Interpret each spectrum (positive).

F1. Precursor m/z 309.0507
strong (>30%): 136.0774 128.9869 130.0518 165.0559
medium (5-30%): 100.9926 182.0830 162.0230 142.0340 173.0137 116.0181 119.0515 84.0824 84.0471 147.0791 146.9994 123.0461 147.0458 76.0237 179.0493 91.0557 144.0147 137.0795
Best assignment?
Reads as calcium adduct ion (CaC9H17O9+). This scan alone may not settle the call. (p = 0.64). Observed at 0.3 min.

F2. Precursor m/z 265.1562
strong (>30%): 120.0832 [C8H10N+] 72.0832 [C4H10N+]
medium (5-30%): 166.0883 [C9H12NO2+] 121.0858 116.0717 [C5H10NO2+] 103.0528 [C3H7N2O2+] 93.0708 [C7H9+]
weak (<5%): 136.9356 192.0339
Best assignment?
C14H21N2O3+; most likely C14H20N2O3 as [M+H]+. No structure assigned. (p = 0.99). Observed at 2.3 min.
Structure candidates for C14H20N2O3 [M+H]+, most likely first: Valylphenylalanine, CC(C)C(N)C(=O)NC(Cc1ccccc1)C(=O)O: 10%; something else: 90%

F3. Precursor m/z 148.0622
strong (>30%): 84.0464 [C4H6NO+] 110.9767
medium (5-30%): 105.0340 133.0314 74.0259 [C2H4NO2+] 128.9851
weak (<5%): 77.0421
Annotation?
Likely glutamic acid, NC(CCC(=O)O)C(=O)O (C5H9NO4, [M+H]+). Class: Carboxylic acids and derivatives. (p = 0.71). Observed at 0.3 min.
Structure candidates for C5H9NO4 [M+H]+, most likely first: glutamic acid, NC(CCC(=O)O)C(=O)O: 71%; 5-Hydroxy-4-oxo-norvaline, NC(CC(=O)CO)C(=O)O: 5%; 2-amino-3-(3-hydroxyoxiran-2-yl)propanoic acid, NC(CC1OC1O)C(=O)O: 4%; something else: 20%

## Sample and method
Sample origin: Homo sapiens
Acquired on: maXis
Clinical group: pregnant
Treatment: before probiotic supplement
Method: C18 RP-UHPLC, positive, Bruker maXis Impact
Material: vaginal swab
Data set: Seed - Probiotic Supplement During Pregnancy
Tags: vaginal swabs, rectal swabs, urine, probiotic, pregnant
